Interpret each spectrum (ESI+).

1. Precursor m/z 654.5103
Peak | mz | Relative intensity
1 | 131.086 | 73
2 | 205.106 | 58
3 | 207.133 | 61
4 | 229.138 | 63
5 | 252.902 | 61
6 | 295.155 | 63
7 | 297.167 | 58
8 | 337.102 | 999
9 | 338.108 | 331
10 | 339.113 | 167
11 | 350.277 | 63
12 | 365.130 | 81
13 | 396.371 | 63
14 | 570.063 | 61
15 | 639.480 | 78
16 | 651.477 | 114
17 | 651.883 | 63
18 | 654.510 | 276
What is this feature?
Best ion formula, uncertain: C34H72NO10+. A better scan would help confirm this. tR 8.4 min.

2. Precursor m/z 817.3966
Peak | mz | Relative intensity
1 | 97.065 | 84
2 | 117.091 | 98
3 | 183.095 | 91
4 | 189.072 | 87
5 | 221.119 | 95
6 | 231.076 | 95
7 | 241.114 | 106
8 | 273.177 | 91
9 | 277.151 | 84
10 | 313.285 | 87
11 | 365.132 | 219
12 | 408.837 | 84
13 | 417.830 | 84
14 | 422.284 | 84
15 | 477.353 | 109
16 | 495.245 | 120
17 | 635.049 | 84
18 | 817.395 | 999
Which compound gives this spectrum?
C41H62NaO15+; most likely C41H62O15 as [M+Na]+. No structure assigned. This ion alone may not settle the call. Estimated probability 0.70. tR 8.4 min.
Annotated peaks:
817.395: C41H62NaO15+ precursor
495.245: C22H39O12+
231.076: C15H12NaO+
189.072: C6H14NaO5+
117.091: C6H13O2+
97.065: C6H9O+

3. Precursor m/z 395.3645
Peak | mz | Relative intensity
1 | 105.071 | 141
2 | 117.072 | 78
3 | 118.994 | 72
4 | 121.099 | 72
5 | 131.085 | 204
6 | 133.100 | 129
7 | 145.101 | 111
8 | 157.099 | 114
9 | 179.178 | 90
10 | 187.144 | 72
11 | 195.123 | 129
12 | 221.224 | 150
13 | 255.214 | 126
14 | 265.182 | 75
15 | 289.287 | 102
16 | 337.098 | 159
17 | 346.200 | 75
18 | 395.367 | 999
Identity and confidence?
Best ion formula, uncertain: C29H47+. A better scan would help confirm this. tR 8.4 min.

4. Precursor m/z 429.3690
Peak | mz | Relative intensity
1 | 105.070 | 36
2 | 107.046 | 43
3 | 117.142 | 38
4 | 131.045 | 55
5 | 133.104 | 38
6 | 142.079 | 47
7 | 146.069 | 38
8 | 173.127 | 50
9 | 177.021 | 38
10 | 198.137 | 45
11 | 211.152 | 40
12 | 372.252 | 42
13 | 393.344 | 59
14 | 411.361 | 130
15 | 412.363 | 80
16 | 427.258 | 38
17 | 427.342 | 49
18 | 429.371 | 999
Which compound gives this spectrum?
Best ion formula, uncertain: C29H49O2+. A better scan would help confirm this. tR 8.6 min.

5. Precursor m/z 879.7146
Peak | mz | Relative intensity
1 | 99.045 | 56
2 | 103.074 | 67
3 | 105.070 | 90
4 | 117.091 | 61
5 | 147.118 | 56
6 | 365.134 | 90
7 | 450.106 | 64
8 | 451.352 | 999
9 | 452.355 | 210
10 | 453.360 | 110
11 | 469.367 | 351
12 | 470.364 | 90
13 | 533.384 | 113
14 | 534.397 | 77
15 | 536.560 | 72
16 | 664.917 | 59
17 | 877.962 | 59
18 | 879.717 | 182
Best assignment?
Best ion formula, uncertain: C58H96NaO4+. A better scan would help confirm this. Estimated probability 0.85. tR 8.6 min.
Annotated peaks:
879.717: C58H96NaO4+ precursor
117.091: C6H13O2+
105.070: C8H9+
103.074: C5H11O2+
99.045: C5H7O2+

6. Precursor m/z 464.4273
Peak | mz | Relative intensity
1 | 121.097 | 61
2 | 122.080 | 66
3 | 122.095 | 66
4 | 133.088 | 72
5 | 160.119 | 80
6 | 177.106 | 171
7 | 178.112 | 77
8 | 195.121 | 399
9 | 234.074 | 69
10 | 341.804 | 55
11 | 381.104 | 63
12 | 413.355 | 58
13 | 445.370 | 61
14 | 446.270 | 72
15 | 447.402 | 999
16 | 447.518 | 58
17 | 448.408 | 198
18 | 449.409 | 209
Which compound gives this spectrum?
Best ion formula, uncertain: C26H58NO5+. A better scan would help confirm this. Estimated probability 0.72. tR 8.7 min.
Annotated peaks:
447.402: C26H55O5+ (loss of NH3)
195.121: C8H19O5+
Possible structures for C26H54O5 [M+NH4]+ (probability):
2-[2-[2-(2-octadecoxyethoxy)ethoxy]ethoxy]ethanol, CCCCCCCCCCCCCCCCCCOCCOCCOCCOCCO: 0.24
other: 0.76

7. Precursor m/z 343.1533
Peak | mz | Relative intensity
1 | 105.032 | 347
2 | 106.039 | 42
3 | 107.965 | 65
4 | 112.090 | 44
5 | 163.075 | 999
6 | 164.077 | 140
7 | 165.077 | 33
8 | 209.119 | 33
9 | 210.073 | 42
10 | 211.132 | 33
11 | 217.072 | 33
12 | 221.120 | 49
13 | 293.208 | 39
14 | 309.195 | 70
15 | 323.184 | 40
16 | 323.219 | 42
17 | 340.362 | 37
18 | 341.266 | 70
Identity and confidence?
Tentatively Di(propylene glycol) dibenzoate, CC(COCC(C)OC(=O)c1ccccc1)OC(=O)c1ccccc1 (C20H22O5, [M+H]+). A better scan would help confirm this. Estimated probability 0.66. tR 8.8 min.
Annotated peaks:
163.075: C10H11O2+
105.032: C7H5O+
Possible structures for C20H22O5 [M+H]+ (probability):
Di(propylene glycol) dibenzoate, CC(COCC(C)OC(=O)c1ccccc1)OC(=O)c1ccccc1: 0.66
3-(3-benzoyloxypropoxy)propyl benzoate, O=C(OCCCOCCCOC(=O)c1ccccc1)c1ccccc1: 0.08
2-(2-benzoyloxypropoxy)propyl benzoate, CC(COC(=O)c1ccccc1)OCC(C)OC(=O)c1ccccc1: 0.05
other: 0.21

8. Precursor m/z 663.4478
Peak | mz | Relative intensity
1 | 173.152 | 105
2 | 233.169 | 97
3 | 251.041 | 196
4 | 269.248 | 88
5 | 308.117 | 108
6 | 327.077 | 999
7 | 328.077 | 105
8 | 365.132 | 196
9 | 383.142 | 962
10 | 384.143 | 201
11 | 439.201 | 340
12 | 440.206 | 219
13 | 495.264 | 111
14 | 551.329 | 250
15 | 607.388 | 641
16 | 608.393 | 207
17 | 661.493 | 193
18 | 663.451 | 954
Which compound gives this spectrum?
Likely Tris(2,4-di-tert-butylphenyl)phosphate, CC(C)(C)c1ccc(OP(=O)(Oc2ccc(C(C)(C)C)cc2C(C)(C)C)Oc2ccc(C(C)(C)C)cc2C(C)(C)C)c(C(C)(C)C)c1 (C42H63O4P, [M+H]+). Estimated probability 0.71. tR 8.9 min.
Annotated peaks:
663.451: C42H64O4P+ precursor
607.388: C38H56O4P+ (loss of C4H8)
551.329: C34H48O4P+
495.264: C30H40O4P+
439.201: C26H32O4P+
383.142: C22H24O4P+
365.132: C22H22O3P+
Possible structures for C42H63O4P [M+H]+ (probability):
Tris(2,4-di-tert-butylphenyl)phosphate, CC(C)(C)c1ccc(OP(=O)(Oc2ccc(C(C)(C)C)cc2C(C)(C)C)Oc2ccc(C(C)(C)C)cc2C(C)(C)C)c(C(C)(C)C)c1: 0.71
other: 0.29

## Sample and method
Species: Homo sapiens
MS platform: maXis
Preparation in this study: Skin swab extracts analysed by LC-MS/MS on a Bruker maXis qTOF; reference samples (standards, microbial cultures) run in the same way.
Material: skin swab
Dataset: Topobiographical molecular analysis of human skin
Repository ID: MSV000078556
